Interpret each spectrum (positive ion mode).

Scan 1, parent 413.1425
97.0254[7]; 98.9797[5]; 119.0405[9]; 136.0664[25]; 153.9715[7]; 155.0045[10]; 162.0447[39]; 192.8939[9]; 198.0672[7] [C11H8N3O+]; 201.0129[7]; 206.9313[5]; 229.1585[6]; 246.9795[5]; 267.9990[9]; 281.0481[5]; 281.0715[13] [C7H13N4O8+ (loss of C8H8N2)]; 281.1035[100]; 282.1041[21]; 313.2191[6]; 387.6834[7]; 390.0053[5]; 409.0823[5]
-> Tentatively N6-Threonylcarbamoyladenosine, CC(O)C(NC(=O)Nc1ncnc2c1ncn2C1OC(CO)C(O)C1O)C(=O)O (C15H20N6O8, [M+H]+). Likely class: Purine nucleosides. Eluted at 1.9 min.
Ranked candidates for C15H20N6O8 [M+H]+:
- N6-Threonylcarbamoyladenosine, CC(O)C(NC(=O)Nc1ncnc2c1ncn2C1OC(CO)C(O)C1O)C(=O)O 0.52
- CC(O)C(NC(=O)Nc1ncnc2c1ncn2C1(O)COC(CO)C1O)C(=O)O 0.05
- CC(O)C(NC(=O)Nc1ncnc2c1ncn2C1(CO)OCC(O)C1O)C(=O)O 0.05
- not listed 0.38

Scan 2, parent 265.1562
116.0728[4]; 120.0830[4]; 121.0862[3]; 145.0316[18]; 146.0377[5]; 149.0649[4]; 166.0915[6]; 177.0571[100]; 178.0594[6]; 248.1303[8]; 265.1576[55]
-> Tentative formulas, best first: C14H21N2O3+ (13% of fragment height). Eluted at 1.9 min.

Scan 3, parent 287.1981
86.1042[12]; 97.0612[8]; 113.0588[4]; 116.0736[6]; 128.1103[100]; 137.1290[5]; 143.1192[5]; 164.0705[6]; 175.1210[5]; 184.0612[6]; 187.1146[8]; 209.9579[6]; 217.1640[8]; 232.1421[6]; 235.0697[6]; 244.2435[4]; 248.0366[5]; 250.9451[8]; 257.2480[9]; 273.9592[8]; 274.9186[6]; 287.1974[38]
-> Tentative composition C14H27N2O4+. This scan alone may not settle the call. Much of the strong signal is not assigned to this ion. Eluted at 1.9 min.

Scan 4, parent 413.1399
119.0394[13]; 136.0666[65]; 142.1234[7] [C8H16NO+]; 152.0560[9]; 161.9845[7]; 162.0433[44]; 163.0444[9]; 165.9822[6]; 223.0824[8]; 226.9143[7]; 231.1288[8]; 254.0145[8] [C7H4N5O6+ (loss of C8H17NO2)]; 276.0228[7] [C6H6N5O8+ (loss of C9H15N)]; 281.1015[100]; 282.1006[14] [C14H12N5O2+ (loss of CH9NO6)]; 307.2532[8]; 320.0030[7]; 331.2047[7]; 346.1751[7]; 381.0514[9]; 394.2299[7]; 398.1048[8]
-> [M+H]+ of C15H20N6O8, probably N6-Threonylcarbamoyladenosine, CC(O)C(NC(=O)Nc1ncnc2c1ncn2C1OC(CO)C(O)C1O)C(=O)O. Likely class: Purine nucleosides. Eluted at 1.9 min.
Ranked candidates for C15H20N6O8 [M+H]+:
- N6-Threonylcarbamoyladenosine, CC(O)C(NC(=O)Nc1ncnc2c1ncn2C1OC(CO)C(O)C1O)C(=O)O 0.79
- not listed 0.21

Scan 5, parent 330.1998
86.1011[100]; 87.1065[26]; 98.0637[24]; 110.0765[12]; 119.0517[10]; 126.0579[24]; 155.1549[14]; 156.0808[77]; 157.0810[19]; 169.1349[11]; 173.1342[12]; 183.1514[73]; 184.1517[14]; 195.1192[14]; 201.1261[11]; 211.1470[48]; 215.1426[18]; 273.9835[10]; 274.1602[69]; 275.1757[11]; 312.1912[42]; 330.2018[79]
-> By mass alone: 169.1349 C9H17N2O+, 156.0808 C11H10N+, 155.1549 C9H19N2+. Eluted at 1.9 min.

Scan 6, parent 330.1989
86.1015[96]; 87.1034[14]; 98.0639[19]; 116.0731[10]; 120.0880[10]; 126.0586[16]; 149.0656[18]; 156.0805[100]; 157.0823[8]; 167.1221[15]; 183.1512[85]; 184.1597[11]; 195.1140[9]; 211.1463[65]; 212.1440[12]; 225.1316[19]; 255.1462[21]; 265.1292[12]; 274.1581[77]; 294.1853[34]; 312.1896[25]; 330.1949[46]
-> Losses from the precursor: H2O to 312.1896. By mass alone: 156.0805 C11H10N+. Eluted at 1.9 min.

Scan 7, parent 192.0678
128.0536[21] [C6H10NS+ (loss of CH2O2 + H2O)]; 132.0478[6] [C5H10NOS+ (loss of C2H4O2)]; 133.1033[5]; 135.0487[5] [C5H11O2S+ (loss of C2H3NO)]; 146.0643[100] [C6H12NOS+ (loss of CH2O2)]; 147.0664[18]; 174.0551[25]; 175.0671[3]; 175.1320[3]; 192.0670[5] [precursor]
-> Tentative composition C7H14NO3S+. This scan alone may not settle the call. Eluted at 2.1 min.

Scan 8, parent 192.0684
128.0533[10] [C6H10NS+ (loss of CH2O2 + H2O)]; 132.0490[5] [C5H10NOS+ (loss of C2H4O2)]; 146.0638[100] [C6H12NOS+ (loss of CH2O2)]; 147.0657[7]; 174.0571[40] [C7H12NO2S+ (loss of H2O)]; 175.0600[5]; 192.0705[25] [precursor]
-> Tentative composition C7H14NO3S+. This scan alone may not settle the call. Eluted at 2.2 min.

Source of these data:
Sample origin: Homo sapiens
Instrument: impact
Study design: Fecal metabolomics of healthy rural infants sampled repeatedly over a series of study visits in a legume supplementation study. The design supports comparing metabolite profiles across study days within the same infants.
Sample: clinical group: healthy; time: day 12; material: feces; method: C18 reverse phase, ESI positive, Maxis Impact HD; extract: ethanol-water (9:1)
Project: Malawi Legume Study
